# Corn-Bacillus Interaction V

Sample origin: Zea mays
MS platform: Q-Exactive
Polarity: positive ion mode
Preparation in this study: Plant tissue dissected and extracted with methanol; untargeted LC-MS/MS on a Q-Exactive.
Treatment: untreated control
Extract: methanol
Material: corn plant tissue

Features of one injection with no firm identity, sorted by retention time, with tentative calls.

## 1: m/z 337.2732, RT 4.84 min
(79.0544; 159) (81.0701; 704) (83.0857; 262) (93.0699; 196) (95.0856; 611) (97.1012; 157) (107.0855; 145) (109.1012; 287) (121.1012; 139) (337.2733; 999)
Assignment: Tentatively the lipid MG 18:2 (C21H38O4, [M+H-H2O]+).
Peak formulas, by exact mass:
- 79.0544 = C6H7+
- 81.0701 = C6H9+
- 83.0857 = C6H11+
- 93.0699 = C7H9+
- 95.0856 = C7H11+
- 97.1012 = C7H13+
- 107.0855 = C8H11+
- 109.1012 = C8H13+
- 121.1012 = C9H13+
- 337.2733 = C21H37O3+ (precursor)

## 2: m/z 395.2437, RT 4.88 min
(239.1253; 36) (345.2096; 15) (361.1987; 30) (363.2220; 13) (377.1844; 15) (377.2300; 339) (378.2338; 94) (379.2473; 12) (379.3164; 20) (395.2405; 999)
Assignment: Ion formula probably C20H36NaO6+.
Chance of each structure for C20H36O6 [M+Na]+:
- 13,14-Dihydro-19R-hydroxy-PGE1, CC(O)CCCC(O)CCC1C(O)CC(=O)C1CCCCCCC(=O)O: 6%
- TXB1, CCCCCC(O)C=CC1OC(O)CC(O)C1CCCCCCC(=O)O: 4%
- not listed: 90%
Peak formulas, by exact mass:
- 239.1253 = C11H20NaO4+
- 377.2300 = C20H34NaO5+ (H2O lost)
- 395.2405 = C20H36NaO6+ (precursor)

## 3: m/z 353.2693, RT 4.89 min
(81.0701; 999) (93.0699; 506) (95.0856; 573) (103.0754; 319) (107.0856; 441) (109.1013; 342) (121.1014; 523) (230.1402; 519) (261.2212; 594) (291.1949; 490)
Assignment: Tentatively the lipid MG 18:3 (C21H36O4, [M+H]+).
Peak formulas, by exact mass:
- 81.0701 = C6H9+
- 93.0699 = C7H9+
- 95.0856 = C7H11+
- 103.0754 = C5H11O2+
- 107.0856 = C8H11+
- 109.1013 = C8H13+
- 121.1014 = C9H13+
- 261.2212 = C18H29O+ (C3H8O3 lost)
- 291.1949 = C18H27O3+ (C3H10O lost)

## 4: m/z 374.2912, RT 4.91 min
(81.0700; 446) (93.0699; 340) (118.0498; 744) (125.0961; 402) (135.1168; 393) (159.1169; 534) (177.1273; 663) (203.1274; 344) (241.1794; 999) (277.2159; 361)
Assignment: Ion formula probably C20H40NO5+. A better scan would help confirm this.
Peak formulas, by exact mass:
- 81.0700 = C6H9+
- 93.0699 = C7H9+
- 125.0961 = C8H13O+
- 135.1168 = C10H15+
- 159.1169 = C12H15+
- 177.1273 = C12H17O+
- 203.1274 = C10H19O4+
- 241.1794 = C14H25O3+
- 277.2159 = C18H29O2+ (C2H11NO3 lost)

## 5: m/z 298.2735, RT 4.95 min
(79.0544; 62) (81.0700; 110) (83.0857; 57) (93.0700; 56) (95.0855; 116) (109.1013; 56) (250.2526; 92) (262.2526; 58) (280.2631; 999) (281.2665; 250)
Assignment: Tentatively the lipid SPB 18:2;O2 (C18H35NO2, [M+H]+).
Peak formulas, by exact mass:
- 79.0544 = C6H7+
- 81.0700 = C6H9+
- 83.0857 = C6H11+
- 93.0700 = C7H9+
- 95.0855 = C7H11+
- 109.1013 = C8H13+
- 250.2526 = C17H32N+ (CH4O2 lost)
- 262.2526 = C18H32N+ (2 H2O lost)
- 280.2631 = C18H34NO+ (H2O lost)

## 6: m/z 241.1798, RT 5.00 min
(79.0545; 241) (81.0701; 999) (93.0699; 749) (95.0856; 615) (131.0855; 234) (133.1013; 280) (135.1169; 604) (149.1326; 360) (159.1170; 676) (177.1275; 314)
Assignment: Tentatively the lipid FA 12:2;O ethyl ester (C14H24O3, [M+H]+).
Peak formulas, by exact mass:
- 79.0545 = C6H7+
- 81.0701 = C6H9+
- 93.0699 = C7H9+
- 95.0856 = C7H11+
- 131.0855 = C10H11+
- 135.1169 = C10H15+
- 149.1326 = C11H17+ (C3H8O3 lost)
- 159.1170 = C12H15+ (C2H10O3 lost)
- 177.1275 = C12H17O+ (C2H8O2 lost)

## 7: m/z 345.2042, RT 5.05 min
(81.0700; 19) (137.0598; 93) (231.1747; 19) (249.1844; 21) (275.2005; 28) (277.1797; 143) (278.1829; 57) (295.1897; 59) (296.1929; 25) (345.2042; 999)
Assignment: Ion C19H30NaO4+, likely [M+Na]+ of C19H30O4; structure open.
Peak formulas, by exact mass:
- 81.0700 = C6H9+
- 137.0598 = C8H9O2+
- 231.1747 = C16H23O+
- 249.1844 = C16H25O2+ (C3H5NaO2 lost)
- 275.2005 = C18H27O2+ (CH3NaO2 lost)
- 277.1797 = C17H25O3+ (C2H5NaO lost)
- 345.2042 = C19H30NaO4+ (precursor)

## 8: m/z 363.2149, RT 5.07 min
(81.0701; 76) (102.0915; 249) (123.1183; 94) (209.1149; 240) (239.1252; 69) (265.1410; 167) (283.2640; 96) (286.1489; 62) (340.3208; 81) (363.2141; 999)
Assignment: Ion formula probably C19H32NaO5+. A better scan would help confirm this.

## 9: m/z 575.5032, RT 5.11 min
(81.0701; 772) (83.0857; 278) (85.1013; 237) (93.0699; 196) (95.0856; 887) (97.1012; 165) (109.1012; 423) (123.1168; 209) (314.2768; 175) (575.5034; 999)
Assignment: Ion formula probably C37H67O4+. A better scan would help confirm this.
Peak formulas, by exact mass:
- 81.0701 = C6H9+
- 83.0857 = C6H11+
- 85.1013 = C6H13+
- 93.0699 = C7H9+
- 95.0856 = C7H11+
- 97.1012 = C7H13+
- 109.1012 = C8H13+
- 123.1168 = C9H15+
- 575.5034 = C37H67O4+ (precursor)

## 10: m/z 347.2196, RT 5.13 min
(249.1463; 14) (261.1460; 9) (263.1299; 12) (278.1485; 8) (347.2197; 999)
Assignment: Ion C19H32NaO4+, likely [M+Na]+ of C19H32O4; structure open.
Peak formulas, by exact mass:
- 249.1463 = C13H22NaO3+ (C6H10O lost)
- 261.1460 = C14H22NaO3+ (C5H10O lost)
- 347.2197 = C19H32NaO4+ (precursor)

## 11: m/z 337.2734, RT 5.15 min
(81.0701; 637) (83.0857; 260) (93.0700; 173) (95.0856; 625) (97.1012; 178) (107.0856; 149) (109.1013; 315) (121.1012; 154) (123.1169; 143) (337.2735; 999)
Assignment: Tentatively the lipid MG 18:2 (C21H38O4, [M+H-H2O]+).
Peak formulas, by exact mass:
- 81.0701 = C6H9+
- 83.0857 = C6H11+
- 93.0700 = C7H9+
- 95.0856 = C7H11+
- 97.1012 = C7H13+
- 107.0856 = C8H11+
- 109.1013 = C8H13+
- 121.1012 = C9H13+
- 123.1169 = C9H15+
- 337.2735 = C21H37O3+ (precursor)

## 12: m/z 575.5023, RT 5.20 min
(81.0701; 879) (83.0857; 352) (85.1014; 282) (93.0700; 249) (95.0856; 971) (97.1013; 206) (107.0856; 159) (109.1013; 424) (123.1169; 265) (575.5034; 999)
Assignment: Ion formula probably C37H67O4+. This spectrum alone may not be enough to confirm it.
Peak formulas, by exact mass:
- 81.0701 = C6H9+
- 83.0857 = C6H11+
- 85.1014 = C6H13+
- 93.0700 = C7H9+
- 95.0856 = C7H11+
- 97.1013 = C7H13+
- 107.0856 = C8H11+
- 109.1013 = C8H13+
- 123.1169 = C9H15+
- 575.5034 = C37H67O4+ (precursor)

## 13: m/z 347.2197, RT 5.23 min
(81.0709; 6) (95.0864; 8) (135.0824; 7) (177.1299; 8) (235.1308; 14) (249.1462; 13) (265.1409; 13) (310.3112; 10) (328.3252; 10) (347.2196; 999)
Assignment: Ion C19H32NaO4+, likely [M+Na]+ of C19H32O4; structure open.
Peak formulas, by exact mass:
- 81.0709 = C6H9+
- 95.0864 = C7H11+
- 235.1308 = C12H20NaO3+
- 249.1462 = C13H22NaO3+ (C6H10O lost)
- 265.1409 = C13H22NaO4+ (C6H10 lost)
- 347.2196 = C19H32NaO4+ (precursor)

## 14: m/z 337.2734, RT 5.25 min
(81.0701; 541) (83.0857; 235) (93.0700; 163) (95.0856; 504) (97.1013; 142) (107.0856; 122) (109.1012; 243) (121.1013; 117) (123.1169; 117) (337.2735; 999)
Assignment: Tentatively the lipid MG 18:2 (C21H38O4, [M+H-H2O]+).
Peak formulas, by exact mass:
- 81.0701 = C6H9+
- 83.0857 = C6H11+
- 93.0700 = C7H9+
- 95.0856 = C7H11+
- 97.1013 = C7H13+
- 107.0856 = C8H11+
- 109.1012 = C8H13+
- 121.1013 = C9H13+
- 123.1169 = C9H15+
- 337.2735 = C21H37O3+ (precursor)

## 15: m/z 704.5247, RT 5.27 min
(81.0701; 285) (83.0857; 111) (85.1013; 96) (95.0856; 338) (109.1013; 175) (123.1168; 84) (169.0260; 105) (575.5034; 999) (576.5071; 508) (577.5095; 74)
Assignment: [M+NH4]+ of C38H71O8P; a weak lead is CCCCCC=CCC=CCCCCCCCC(=O)OC(COC(=O)CCCCCCCCCCCCCCC)COP(=O)(O)OC or something close to it. Likely class: Glycerophospholipids.
Chance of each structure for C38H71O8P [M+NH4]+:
- CCCCCC=CCC=CCCCCCCCC(=O)OC(COC(=O)CCCCCCCCCCCCCCC)COP(=O)(O)OC: 54%
- CCCCCC=CCC=CCCCCCCCC(=O)OCC(COP(=O)(O)OC)OC(=O)CCCCCCCCCCCCCCC (in silico): 4%
- CCCCCC=CCCCCCCCC(=O)OCC(COP(=O)(O)OC)OC(=O)CCCCCCCC=CCCCCCCCCC: 3%
- not listed: 39%
Peak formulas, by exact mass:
- 81.0701 = C6H9+
- 83.0857 = C6H11+
- 85.1013 = C6H13+
- 95.0856 = C7H11+
- 109.1013 = C8H13+
- 123.1168 = C9H15+
- 169.0260 = C4H10O5P+
- 575.5034 = C37H67O4+
